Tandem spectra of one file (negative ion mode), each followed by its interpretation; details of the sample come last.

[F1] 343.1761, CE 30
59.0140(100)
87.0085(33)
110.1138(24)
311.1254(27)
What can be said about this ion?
Ion formula probably C17H27O7-. The spectrum may be mixed. RT = 195 s.
Peak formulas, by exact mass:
  m/z 87.0085 C3H3O3-
  m/z 59.0140 C2H3O2-

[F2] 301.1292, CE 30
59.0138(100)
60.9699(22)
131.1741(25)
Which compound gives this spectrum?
The ion is C14H21O7-. This scan alone may not settle the call. The spectrum may be mixed. RT = 193 s.
Peak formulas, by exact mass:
  m/z 59.0138 C2H3O2-

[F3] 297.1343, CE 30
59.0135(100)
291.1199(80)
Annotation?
Ion formula probably C15H21O6-. This scan alone may not settle the call. The spectrum may be mixed. RT = 194 s.
Peak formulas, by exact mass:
  m/z 59.0135 C2H3O2-

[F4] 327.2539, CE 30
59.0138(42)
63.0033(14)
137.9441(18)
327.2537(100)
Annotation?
Ion formula probably C19H35O4-. The spectrum may be mixed. RT = 193 s.
Peak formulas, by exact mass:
  m/z 327.2537 precursor
  m/z 59.0138 C2H3O2-

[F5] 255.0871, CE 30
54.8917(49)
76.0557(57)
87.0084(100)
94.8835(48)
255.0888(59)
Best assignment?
Ion formula probably C12H15O6-. The spectrum may be mixed. RT = 195 s

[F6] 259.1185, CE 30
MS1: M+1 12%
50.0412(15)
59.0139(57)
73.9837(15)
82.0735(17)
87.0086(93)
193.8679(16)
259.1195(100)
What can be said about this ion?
Ion formula probably C12H19O6-. RT = 193 s.
Structure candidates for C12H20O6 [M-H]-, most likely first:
  8-[(2S,4S)-2,4-dihydroxy-3-oxooxolan-2-yl]octanoic acid, O=C(O)CCCCCCCC1(O)OCC(O)C1=O 0.16
  other 0.84
Peak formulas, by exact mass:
  m/z 259.1195 precursor
  m/z 87.0086 C3H3O3- (C9H16O3 lost)
  m/z 59.0139 C2H3O2-

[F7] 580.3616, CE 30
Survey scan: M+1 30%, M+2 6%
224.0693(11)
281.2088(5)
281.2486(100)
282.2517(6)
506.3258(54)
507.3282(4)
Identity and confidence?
Tentatively the lipid LPC 18:1 (C26H52NO7P, [M+CH3COO]-). RT = 193 s.
Peak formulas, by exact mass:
  m/z 506.3258 C25H49NO7P- (C3H6O2 lost)
  m/z 281.2486 C18H33O2-
  m/z 224.0693 C7H15NO5P-

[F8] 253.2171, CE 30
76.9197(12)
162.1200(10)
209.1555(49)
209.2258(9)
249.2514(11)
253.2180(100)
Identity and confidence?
Ion formula probably C16H29O2-. Possibly formed in the source. The spectrum may be mixed. RT = 191 s.
Peak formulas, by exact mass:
  m/z 253.2180 precursor
  m/z 209.1555 C13H21O2- (C3H8 lost)

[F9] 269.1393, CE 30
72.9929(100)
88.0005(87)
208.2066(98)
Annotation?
Ion formula probably C14H21O5-. The spectrum may be mixed. RT = 190 s

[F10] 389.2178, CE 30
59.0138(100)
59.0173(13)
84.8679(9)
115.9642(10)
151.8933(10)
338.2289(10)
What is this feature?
The ion is C19H33O8-. This scan alone may not settle the call. The spectrum may be mixed. RT = 190 s.
Peak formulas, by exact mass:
  m/z 59.0138 C2H3O2-

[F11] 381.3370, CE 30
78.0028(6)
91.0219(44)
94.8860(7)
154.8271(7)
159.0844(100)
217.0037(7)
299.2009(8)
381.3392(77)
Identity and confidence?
Ion formula probably C24H45O3-. This scan alone may not settle the call. Much of the strong signal is not assigned to this ion. The spectrum may be mixed. RT = 194 s

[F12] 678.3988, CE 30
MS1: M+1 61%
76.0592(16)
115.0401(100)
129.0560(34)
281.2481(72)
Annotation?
Ion formula probably C33H61NO11P-. Likely class: Glycerophospholipids. This scan alone may not settle the call. RT = 193 s.
Peak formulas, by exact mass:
  m/z 281.2481 C18H33O2-
  m/z 129.0560 C6H9O3-
  m/z 115.0401 C5H7O3-

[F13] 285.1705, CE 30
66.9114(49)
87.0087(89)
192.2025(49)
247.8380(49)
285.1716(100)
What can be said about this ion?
Ion formula probably C15H25O5-. This scan alone may not settle the call. The spectrum may be mixed. RT = 190 s

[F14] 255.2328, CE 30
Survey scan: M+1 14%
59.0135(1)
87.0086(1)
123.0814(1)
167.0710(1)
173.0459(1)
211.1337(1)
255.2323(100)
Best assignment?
Ion C16H31O2-, likely [M-H]- of C16H32O2; structure open. RT = 192 s

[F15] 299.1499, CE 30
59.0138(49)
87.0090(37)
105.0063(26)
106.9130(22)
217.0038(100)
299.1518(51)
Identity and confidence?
Unknown. The spectrum may be mixed. RT = 191 s

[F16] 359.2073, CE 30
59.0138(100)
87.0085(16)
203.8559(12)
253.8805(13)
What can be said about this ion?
Ion formula probably C18H31O7-. The spectrum may be mixed. RT = 190 s.
Peak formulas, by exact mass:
  m/z 87.0085 C3H3O3-
  m/z 59.0138 C2H3O2-

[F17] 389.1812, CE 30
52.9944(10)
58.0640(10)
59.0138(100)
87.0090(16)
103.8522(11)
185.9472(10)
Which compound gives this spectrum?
Ion formula probably C18H29O9-. The spectrum may be mixed. RT = 193 s.
Peak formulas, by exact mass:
  m/z 87.0090 C3H3O3-
  m/z 59.0138 C2H3O2-

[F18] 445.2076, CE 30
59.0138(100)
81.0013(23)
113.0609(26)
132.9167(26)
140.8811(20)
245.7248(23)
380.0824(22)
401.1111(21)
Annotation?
Ion formula probably C21H33O10-. This scan alone may not settle the call. Much of the strong signal is not assigned to this ion. The spectrum may be mixed. RT = 192 s

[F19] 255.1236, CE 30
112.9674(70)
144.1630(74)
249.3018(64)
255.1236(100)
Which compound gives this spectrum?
The ion is C13H19O5-. This scan alone may not settle the call. The spectrum may be mixed. RT = 192 s

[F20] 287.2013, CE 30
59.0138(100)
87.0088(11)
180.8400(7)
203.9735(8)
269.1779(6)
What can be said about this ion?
Formula candidates: C19H27O2- 0.35. The spectrum may be mixed. RT = 194 s

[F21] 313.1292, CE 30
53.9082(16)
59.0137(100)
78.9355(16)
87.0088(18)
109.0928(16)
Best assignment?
Ion formula probably C15H21O7-. The spectrum may be mixed. RT = 193 s.
Peak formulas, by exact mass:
  m/z 87.0088 C3H3O3-
  m/z 59.0137 C2H3O2-

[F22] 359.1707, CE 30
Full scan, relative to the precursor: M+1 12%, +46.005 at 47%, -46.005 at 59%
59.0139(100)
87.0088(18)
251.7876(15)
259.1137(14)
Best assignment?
Ion formula probably C17H27O8-. RT = 194 s.
Peak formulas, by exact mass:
  m/z 87.0088 C3H3O3-
  m/z 59.0139 C2H3O2-

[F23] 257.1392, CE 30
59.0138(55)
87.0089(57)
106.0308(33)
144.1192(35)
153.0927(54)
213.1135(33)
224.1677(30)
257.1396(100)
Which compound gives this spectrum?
Ion formula probably C13H21O5-. The spectrum may be mixed. RT = 191 s.
Peak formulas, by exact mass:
  m/z 257.1396 precursor
  m/z 213.1135 C11H17O4- (C2H4O lost)
  m/z 153.0927 C9H13O2- (C4H8O3 lost)
  m/z 87.0089 C3H3O3- (C10H18O2 lost)
  m/z 59.0138 C2H3O2- (C11H18O3 lost)

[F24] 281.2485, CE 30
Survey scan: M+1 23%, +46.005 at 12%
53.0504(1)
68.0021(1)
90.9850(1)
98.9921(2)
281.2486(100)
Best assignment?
The ion is C18H33O2-. This scan alone may not settle the call. RT = 193 s

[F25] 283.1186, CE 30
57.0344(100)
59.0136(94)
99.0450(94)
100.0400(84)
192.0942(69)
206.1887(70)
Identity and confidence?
Ion formula probably C14H19O6-. This scan alone may not settle the call. The spectrum may be mixed. RT = 194 s.
Peak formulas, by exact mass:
  m/z 99.0450 C5H7O2- (C9H12O4 lost)
  m/z 59.0136 C2H3O2-
  m/z 57.0344 C3H5O-

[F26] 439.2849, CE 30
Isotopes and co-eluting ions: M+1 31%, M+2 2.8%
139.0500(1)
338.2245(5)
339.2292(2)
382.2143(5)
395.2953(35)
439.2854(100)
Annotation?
Ion C28H39O4-, likely [M-H]- of C28H40O4; structure open. RT = 194 s.
Peak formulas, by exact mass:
  m/z 439.2854 precursor
  m/z 395.2953 C27H39O2- (CO2 lost)
  m/z 382.2143 C24H30O4-•
  m/z 338.2245 C23H30O2-•

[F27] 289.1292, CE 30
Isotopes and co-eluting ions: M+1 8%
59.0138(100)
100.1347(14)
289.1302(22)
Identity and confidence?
The ion is C13H21O7-. This scan alone may not settle the call. RT = 193 s.
Peak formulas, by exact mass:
  m/z 289.1302 precursor
  m/z 59.0138 C2H3O2-

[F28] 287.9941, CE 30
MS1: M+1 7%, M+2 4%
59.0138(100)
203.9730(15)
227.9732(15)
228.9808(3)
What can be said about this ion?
Formula candidates: C8H8N3O5P2- 0.60; C6H11NO8PS- 0.38. Top candidate: [M-H]- of C8H9N3O5P2. Assuming C8H8N3O5P2-: main product ions: 227.9732 C6H4N3O3P2-, 203.9730 C4H4N3O3P2-, 59.0138 C2H3O2-. Mass differences fit C2H4O2 to 227.9732. RT = 191 s

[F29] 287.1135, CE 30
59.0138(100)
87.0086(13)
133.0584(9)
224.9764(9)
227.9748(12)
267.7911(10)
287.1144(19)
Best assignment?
Ion formula probably C13H19O7-. The spectrum may be mixed. RT = 191 s.
Peak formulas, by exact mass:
  m/z 287.1144 precursor
  m/z 87.0086 C3H3O3-
  m/z 59.0138 C2H3O2-

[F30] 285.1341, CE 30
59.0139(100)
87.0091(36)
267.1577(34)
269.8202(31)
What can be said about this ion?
Ion C14H21O6-, likely [M-H]- of C14H22O6; structure open. The spectrum may be mixed. RT = 193 s.
Peak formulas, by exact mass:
  m/z 87.0091 C3H3O3- (C11H18O3 lost)
  m/z 59.0139 C2H3O2-

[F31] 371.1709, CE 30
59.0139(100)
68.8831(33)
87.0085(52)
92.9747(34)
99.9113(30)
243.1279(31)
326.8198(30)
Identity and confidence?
The ion is C18H27O8-. This scan alone may not settle the call. The spectrum may be mixed. RT = 193 s

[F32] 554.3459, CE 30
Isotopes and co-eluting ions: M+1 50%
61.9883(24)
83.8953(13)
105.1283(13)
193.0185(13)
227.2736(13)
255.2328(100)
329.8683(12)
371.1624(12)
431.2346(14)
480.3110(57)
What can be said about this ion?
Ion formula probably C26H53NO9P-. RT = 191 s.
Peak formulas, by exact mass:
  m/z 255.2328 C16H31O2-
  m/z 227.2736 C16H35-

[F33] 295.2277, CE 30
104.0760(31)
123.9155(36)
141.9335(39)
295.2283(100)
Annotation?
Ion formula probably C18H31O3-. This ion alone may not settle the call. The spectrum may be mixed. RT = 193 s

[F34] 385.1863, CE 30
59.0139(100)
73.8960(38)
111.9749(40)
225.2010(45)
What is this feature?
The ion is C19H29O8-. This scan alone may not settle the call. The spectrum may be mixed. RT = 190 s

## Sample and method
Organism: Caenorhabditis elegans
Acquired on: Thermo Orbitrap ID-X Tribrid
Study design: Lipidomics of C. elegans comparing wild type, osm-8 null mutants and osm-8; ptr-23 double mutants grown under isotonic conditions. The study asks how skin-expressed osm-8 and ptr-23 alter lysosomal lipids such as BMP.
Sample metadata: method: negative mode lipidomics, C18; time: day 1 adult; material: whole worms (day 1 adults); medium: NGM plates with OP50, 51 mM NaCl; genotype: osm-8(dr170) mutant
Project: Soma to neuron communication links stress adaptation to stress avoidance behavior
